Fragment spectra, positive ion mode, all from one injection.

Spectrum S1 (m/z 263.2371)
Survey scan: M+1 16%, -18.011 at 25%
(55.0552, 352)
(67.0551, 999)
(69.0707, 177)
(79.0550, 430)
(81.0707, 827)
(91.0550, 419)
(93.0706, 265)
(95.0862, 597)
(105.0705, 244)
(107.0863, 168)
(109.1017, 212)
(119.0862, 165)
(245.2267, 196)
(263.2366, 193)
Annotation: Ion formula C18H31O+; adduct and structure open. Class: Fatty Acyls. Confidence 1.00. Retention time: 10.3 min. Energy setting: 60.
Peak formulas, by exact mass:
m/z 55.0552 C4H7+
m/z 67.0551 C5H7+ (loss of C13H24O)
m/z 69.0707 C5H9+ (loss of C13H22O)
m/z 79.0550 C6H7+ (loss of C12H24O)
m/z 81.0707 C6H9+ (loss of C12H22O)
m/z 91.0550 C7H7+ (loss of C11H24O)
m/z 93.0706 C7H9+ (loss of C11H22O)
m/z 95.0862 C7H11+ (loss of C11H20O)
m/z 105.0705 C8H9+ (loss of C10H22O)
m/z 107.0863 C8H11+ (loss of C10H20O)
m/z 109.1017 C8H13+ (loss of C10H18O)
m/z 119.0862 C9H11+ (loss of C9H20O)
m/z 245.2267 C18H29+ (loss of H2O)
m/z 263.2366 C18H31O+ (precursor)

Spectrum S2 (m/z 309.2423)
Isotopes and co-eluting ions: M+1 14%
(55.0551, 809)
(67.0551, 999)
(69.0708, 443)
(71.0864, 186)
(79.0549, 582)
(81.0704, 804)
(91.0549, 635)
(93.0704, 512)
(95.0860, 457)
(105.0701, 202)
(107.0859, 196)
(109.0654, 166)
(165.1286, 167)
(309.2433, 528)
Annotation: Tentatively the lipid MG 16:2 (C19H34O4, [M+H-H2O]+). Confidence 0.55. Retention time: 10.3 min. Energy setting: 60.
Peak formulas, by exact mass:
m/z 55.0551 C4H7+
m/z 67.0551 C5H7+
m/z 69.0708 C5H9+
m/z 71.0864 C5H11+
m/z 79.0549 C6H7+
m/z 81.0704 C6H9+
m/z 91.0549 C7H7+
m/z 93.0704 C7H9+
m/z 95.0860 C7H11+
m/z 105.0701 C8H9+
m/z 107.0859 C8H11+
m/z 109.0654 C7H9O+
m/z 165.1286 C11H17O+ (loss of C8H16O2)
m/z 309.2433 C19H33O3+ (precursor)

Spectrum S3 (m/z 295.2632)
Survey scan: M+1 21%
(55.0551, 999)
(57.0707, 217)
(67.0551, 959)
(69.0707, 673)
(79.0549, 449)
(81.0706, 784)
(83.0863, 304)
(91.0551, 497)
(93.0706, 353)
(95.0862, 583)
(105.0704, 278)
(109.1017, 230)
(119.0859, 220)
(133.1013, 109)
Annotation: Tentatively the lipid FA 18:1;O methyl ester (C19H36O3, [M+H-H2O]+). Confidence 0.63. Retention time: 10.3 min. Energy setting: 60.
Peak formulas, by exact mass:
m/z 55.0551 C4H7+
m/z 57.0707 C4H9+
m/z 67.0551 C5H7+
m/z 69.0707 C5H9+
m/z 79.0549 C6H7+
m/z 81.0706 C6H9+
m/z 83.0863 C6H11+
m/z 91.0551 C7H7+
m/z 93.0706 C7H9+
m/z 95.0862 C7H11+
m/z 105.0704 C8H9+ (loss of C11H26O2)
m/z 109.1017 C8H13+ (loss of C11H22O2)
m/z 119.0859 C9H11+ (loss of C10H24O2)
m/z 133.1013 C10H13+ (loss of C9H22O2)

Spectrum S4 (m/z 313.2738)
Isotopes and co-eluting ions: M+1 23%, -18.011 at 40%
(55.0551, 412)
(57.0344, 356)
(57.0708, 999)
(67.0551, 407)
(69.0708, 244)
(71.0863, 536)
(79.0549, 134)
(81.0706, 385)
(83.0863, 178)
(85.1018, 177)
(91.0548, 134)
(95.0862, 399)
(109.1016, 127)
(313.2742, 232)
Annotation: Likely the lipid MG 16:0 (C19H38O4, [M+H-H2O]+). Confidence 0.89. Retention time: 10.4 min. Energy setting: 60.
Peak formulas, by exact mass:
m/z 55.0551 C4H7+
m/z 57.0344 C3H5O+
m/z 57.0708 C4H9+
m/z 67.0551 C5H7+
m/z 69.0708 C5H9+
m/z 71.0863 C5H11+
m/z 79.0549 C6H7+
m/z 81.0706 C6H9+
m/z 83.0863 C6H11+
m/z 85.1018 C6H13+
m/z 91.0548 C7H7+
m/z 95.0862 C7H11+
m/z 109.1016 C8H13+
m/z 313.2742 C19H37O3+ (precursor)

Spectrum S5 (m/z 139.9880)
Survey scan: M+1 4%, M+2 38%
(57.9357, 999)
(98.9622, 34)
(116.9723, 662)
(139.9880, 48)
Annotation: Likely inorganic or metal-containing ion. Confidence 0.80. Retention time: 10.4 min. Energy setting: 60.

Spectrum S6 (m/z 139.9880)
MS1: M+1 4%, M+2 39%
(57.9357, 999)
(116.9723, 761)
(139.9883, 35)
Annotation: Likely inorganic or metal-containing ion. This scan alone may not settle the call. Confidence 0.78. Retention time: 10.6 min. Energy setting: 60.

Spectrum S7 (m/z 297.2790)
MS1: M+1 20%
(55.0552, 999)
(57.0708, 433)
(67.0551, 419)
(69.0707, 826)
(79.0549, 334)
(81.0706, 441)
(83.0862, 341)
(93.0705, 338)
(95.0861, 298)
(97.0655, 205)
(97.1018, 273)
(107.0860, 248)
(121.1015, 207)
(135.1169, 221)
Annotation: Tentatively the lipid FA 18:1 methyl ester (C19H36O2, [M+H]+). Confidence 0.64. Retention time: 10.7 min. Energy setting: 60.
Peak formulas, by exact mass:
m/z 55.0552 C4H7+
m/z 57.0708 C4H9+
m/z 67.0551 C5H7+
m/z 69.0707 C5H9+
m/z 79.0549 C6H7+
m/z 81.0706 C6H9+
m/z 83.0862 C6H11+
m/z 93.0705 C7H9+
m/z 95.0861 C7H11+
m/z 97.0655 C6H9O+
m/z 97.1018 C7H13+
m/z 107.0860 C8H11+ (loss of C11H26O2)
m/z 121.1015 C9H13+ (loss of C10H24O2)
m/z 135.1169 C10H15+ (loss of C9H22O2)

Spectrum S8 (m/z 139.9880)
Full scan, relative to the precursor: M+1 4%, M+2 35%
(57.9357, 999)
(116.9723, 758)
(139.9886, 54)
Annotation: Likely inorganic or metal-containing ion. Confidence 0.80. Retention time: 10.8 min. Energy setting: 60.

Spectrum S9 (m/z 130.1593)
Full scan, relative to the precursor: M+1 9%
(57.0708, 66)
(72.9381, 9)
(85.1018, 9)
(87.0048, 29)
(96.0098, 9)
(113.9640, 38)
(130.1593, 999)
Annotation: Tentative composition C8H20N+. Retention time: 11.1 min. Energy setting: 60.

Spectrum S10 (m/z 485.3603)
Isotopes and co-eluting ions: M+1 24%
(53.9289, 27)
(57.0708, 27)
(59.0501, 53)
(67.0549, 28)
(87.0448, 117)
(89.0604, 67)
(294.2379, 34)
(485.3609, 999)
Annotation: By mass alone: 89.0604 C4H9O2+, 87.0448 C4H7O2+, 67.0549 C5H7+. Often a marker: 89.0604 (polyethylene glycol unit); isomers are possible. Retention time: 11.2 min. Energy setting: 60.

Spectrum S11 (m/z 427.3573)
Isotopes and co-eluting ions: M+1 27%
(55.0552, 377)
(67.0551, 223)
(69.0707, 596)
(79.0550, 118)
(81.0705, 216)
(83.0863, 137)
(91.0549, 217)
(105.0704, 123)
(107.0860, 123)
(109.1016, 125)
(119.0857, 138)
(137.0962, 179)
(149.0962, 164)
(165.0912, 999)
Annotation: [M+H]+ of C29H46O2; a weak lead is CC(C)=CCCC(C)=CCCC(C)CCCC1(C)CCc2c(C)c(O)c(C)c(C)c2O1 or something close to it. Class: Prenol lipids. Confidence 0.51. Retention time: 11.2 min. Energy setting: 60.
Peak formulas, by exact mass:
m/z 55.0552 C4H7+
m/z 67.0551 C5H7+
m/z 69.0707 C5H9+
m/z 79.0550 C6H7+
m/z 81.0705 C6H9+
m/z 83.0863 C6H11+
m/z 91.0549 C7H7+
m/z 105.0704 C8H9+
m/z 107.0860 C8H11+
m/z 109.1016 C8H13+
m/z 119.0857 C9H11+
m/z 137.0962 C9H13O+
m/z 149.0962 C10H13O+
m/z 165.0912 C10H13O2+
Candidates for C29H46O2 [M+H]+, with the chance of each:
CC(C)=CCCC(C)=CCCC(C)CCCC1(C)CCc2c(C)c(O)c(C)c(C)c2O1: 29%
something else: 71%

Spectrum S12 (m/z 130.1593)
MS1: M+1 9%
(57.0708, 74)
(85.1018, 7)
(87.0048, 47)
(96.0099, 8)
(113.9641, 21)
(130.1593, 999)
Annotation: Ion formula C8H20N+; adduct and structure open. Retention time: 11.3 min. Energy setting: 60.

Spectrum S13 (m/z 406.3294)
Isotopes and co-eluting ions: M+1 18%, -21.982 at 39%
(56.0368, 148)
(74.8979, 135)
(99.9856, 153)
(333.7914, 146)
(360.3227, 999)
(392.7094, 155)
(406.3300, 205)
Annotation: Ion formula C23H45NNaO3+; adduct and structure open. This scan alone may not settle the call. Retention time: 11.3 min. Energy setting: 60.

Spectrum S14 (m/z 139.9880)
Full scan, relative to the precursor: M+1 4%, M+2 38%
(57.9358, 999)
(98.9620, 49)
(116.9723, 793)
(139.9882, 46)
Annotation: Likely inorganic or metal-containing ion. Confidence 0.80. Retention time: 11.4 min. Energy setting: 60.

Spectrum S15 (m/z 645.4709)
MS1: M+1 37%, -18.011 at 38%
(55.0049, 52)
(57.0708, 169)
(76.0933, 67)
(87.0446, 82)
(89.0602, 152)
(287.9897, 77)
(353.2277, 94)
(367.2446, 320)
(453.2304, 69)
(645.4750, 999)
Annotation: Tentative composition C37H66NaO7+. Retention time: 11.5 min. Energy setting: 60.

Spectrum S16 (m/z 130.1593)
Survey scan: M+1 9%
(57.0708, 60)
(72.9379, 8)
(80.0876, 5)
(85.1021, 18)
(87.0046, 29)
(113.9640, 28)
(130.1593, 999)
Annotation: Tentative composition C8H20N+. Confidence 0.57. Retention time: 11.5 min. Energy setting: 60.
Peak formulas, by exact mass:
m/z 57.0708 C4H9+ (loss of C4H11N)
m/z 85.1021 C6H13+ (loss of C2H7N)
m/z 130.1593 C8H20N+ (precursor)

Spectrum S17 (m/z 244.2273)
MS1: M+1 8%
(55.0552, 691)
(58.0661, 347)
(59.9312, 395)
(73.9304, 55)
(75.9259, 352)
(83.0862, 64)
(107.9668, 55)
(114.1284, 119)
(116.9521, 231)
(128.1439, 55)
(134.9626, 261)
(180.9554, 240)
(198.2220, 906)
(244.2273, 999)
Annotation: Likely formula C14H29NO2 ([M+H]+, ion C14H30NO2+). Confidence 0.73. Retention time: 11.5 min. Energy setting: 60.
Peak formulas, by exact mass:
m/z 55.0552 C4H7+ (loss of C10H23NO2)
m/z 58.0661 C3H8N+ (loss of C11H22O2)
m/z 83.0862 C6H11+ (loss of C8H19NO2)
m/z 114.1284 C7H16N+ (loss of C7H14O2)
m/z 128.1439 C8H18N+ (loss of C6H12O2)
m/z 198.2220 C13H28N+ (loss of CH2O2)
m/z 244.2273 C14H30NO2+ (precursor)
Candidates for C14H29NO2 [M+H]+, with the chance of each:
CCCCCCCNC(CCCCC)C(=O)O (in silico): 5%
CCCCCCNC(CCCCCC)C(=O)O (in silico): 5%
something else: 90%

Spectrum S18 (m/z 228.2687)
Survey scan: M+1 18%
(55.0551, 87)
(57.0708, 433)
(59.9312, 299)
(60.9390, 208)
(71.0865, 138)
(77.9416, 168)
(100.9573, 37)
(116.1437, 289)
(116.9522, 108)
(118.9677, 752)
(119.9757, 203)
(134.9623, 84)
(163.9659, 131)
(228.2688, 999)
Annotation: Tentative composition C15H34N+. Retention time: 11.5 min. Energy setting: 60.

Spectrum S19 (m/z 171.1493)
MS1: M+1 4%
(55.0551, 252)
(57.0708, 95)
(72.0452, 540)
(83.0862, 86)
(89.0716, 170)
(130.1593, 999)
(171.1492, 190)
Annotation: Tentatively 3-Cyclohexyl-1,1-dimethylurea, CN(C)C(=O)NC1CCCCC1 (C9H18N2O, [M+H]+). Retention time: 11.5 min. Energy setting: 60.

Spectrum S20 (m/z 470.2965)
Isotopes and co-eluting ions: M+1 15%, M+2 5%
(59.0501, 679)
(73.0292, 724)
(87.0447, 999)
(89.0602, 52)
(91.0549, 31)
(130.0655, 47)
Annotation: Tentative composition C21H44NO10+. Confidence 0.57. Retention time: 11.6 min. Energy setting: 60.
Peak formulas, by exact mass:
m/z 59.0501 C3H7O+
m/z 73.0292 C3H5O2+
m/z 87.0447 C4H7O2+
m/z 89.0602 C4H9O2+

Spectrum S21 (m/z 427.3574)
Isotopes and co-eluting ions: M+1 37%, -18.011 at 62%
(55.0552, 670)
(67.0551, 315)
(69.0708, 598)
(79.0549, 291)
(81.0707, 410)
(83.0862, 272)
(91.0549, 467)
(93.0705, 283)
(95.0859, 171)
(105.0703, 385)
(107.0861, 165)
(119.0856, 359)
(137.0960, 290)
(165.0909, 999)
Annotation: Ion formula C29H47O2+; adduct and structure open. Confidence 0.98. Retention time: 11.6 min. Energy setting: 60.
Peak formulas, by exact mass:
m/z 55.0552 C4H7+
m/z 67.0551 C5H7+
m/z 69.0708 C5H9+
m/z 79.0549 C6H7+
m/z 81.0707 C6H9+
m/z 83.0862 C6H11+
m/z 91.0549 C7H7+
m/z 93.0705 C7H9+
m/z 95.0859 C7H11+
m/z 105.0703 C8H9+
m/z 107.0861 C8H11+
m/z 119.0856 C9H11+
m/z 137.0960 C9H13O+
Candidates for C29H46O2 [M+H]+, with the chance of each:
CC(C)=CCCC(C)=CCCC(C)CCCC1(C)CCc2c(C)c(O)c(C)c(C)c2O1: 30%
CC(C)=CCCC(C)=CCCC(C)=CCCC(C)CCc1c(C)c(O)c(C)c(C)c1O: 7%
C=CC(C(C)CCC=C(C)CCCC(C)C)C1(C)CCc2c(C)c(O)c(C)c(C)c2O1: 4%
something else: 59%

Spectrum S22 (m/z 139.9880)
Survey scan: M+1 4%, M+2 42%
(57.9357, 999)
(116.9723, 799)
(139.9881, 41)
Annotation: Likely inorganic or metal-containing ion. Confidence 0.80. Retention time: 11.7 min. Energy setting: 60.

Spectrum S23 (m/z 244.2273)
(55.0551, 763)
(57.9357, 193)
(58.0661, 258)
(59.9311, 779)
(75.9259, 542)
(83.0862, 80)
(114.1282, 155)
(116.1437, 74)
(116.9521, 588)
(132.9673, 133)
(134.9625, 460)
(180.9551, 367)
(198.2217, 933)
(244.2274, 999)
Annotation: Likely formula C14H29NO2 ([M+H]+, ion C14H30NO2+). Retention time: 11.7 min. Energy setting: 60.

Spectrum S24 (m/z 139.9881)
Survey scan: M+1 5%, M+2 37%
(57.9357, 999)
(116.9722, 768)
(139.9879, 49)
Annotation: Likely inorganic or metal-containing ion. Confidence 0.80. Retention time: 11.9 min. Energy setting: 60.

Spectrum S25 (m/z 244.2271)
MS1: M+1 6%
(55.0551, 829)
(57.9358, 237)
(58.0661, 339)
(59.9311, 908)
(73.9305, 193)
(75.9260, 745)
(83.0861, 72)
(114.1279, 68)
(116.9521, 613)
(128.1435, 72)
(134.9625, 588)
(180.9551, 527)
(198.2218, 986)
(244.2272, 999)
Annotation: Likely formula C14H29NO2 ([M+H]+, ion C14H30NO2+). Some main peaks are unassigned, so the spectrum may be mixed. Retention time: 11.9 min. Energy setting: 60.

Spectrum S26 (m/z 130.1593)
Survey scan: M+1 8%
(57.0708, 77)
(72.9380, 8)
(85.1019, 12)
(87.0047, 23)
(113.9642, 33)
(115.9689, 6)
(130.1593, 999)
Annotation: Tentative composition C8H20N+. Confidence 0.57. Retention time: 12.0 min. Energy setting: 60.
Peak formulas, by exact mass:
m/z 57.0708 C4H9+ (loss of C4H11N)
m/z 85.1019 C6H13+ (loss of C2H7N)
m/z 130.1593 C8H20N+ (precursor)

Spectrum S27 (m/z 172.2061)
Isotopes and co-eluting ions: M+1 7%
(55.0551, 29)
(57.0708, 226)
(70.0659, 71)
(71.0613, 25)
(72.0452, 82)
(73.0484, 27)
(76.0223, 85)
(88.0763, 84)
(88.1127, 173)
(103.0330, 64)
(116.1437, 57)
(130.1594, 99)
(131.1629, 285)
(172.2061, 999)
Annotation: Likely formula C11H25N ([M+H]+, ion C11H26N+). Retention time: 12.0 min. Energy setting: 60.

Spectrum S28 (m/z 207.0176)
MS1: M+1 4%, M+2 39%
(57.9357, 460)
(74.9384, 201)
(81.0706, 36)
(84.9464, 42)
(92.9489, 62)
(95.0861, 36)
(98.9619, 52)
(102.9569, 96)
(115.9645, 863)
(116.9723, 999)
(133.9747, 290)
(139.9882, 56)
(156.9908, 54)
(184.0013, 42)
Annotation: Likely inorganic or metal-containing ion. Confidence 0.80. Retention time: 12.0 min. Energy setting: 60.

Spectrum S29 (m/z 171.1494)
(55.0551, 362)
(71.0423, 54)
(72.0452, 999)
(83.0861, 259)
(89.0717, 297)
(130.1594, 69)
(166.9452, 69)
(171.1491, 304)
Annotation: Likely formula C9H18N2O ([M+H]+, ion C9H19N2O+). Confidence 0.87. Retention time: 12.1 min. Energy setting: 60.
Peak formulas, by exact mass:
m/z 55.0551 C4H7+ (loss of C5H12N2O)
m/z 72.0452 C3H6NO+ (loss of C6H13N)
m/z 83.0861 C6H11+ (loss of C3H8N2O)
m/z 89.0717 C3H9N2O+ (loss of C6H10)
m/z 171.1491 C9H19N2O+ (precursor)
Candidates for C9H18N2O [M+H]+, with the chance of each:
3-Cyclohexyl-1,1-dimethylurea, CN(C)C(=O)NC1CCCCC1: 27%
something else: 73%

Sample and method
Species: Rattus norvegicus
Instrument: Thermo Q Exactive Orbitrap
Run details: material: feces; time: 2 weeks; health: CCl4-induced liver fibrosis; treatment: normal saline (CCl4 model control); chromatography: Reversed phase; ACQUITY UPLC HSS T3 (100 x 2.1mm, 1.8um)
Study: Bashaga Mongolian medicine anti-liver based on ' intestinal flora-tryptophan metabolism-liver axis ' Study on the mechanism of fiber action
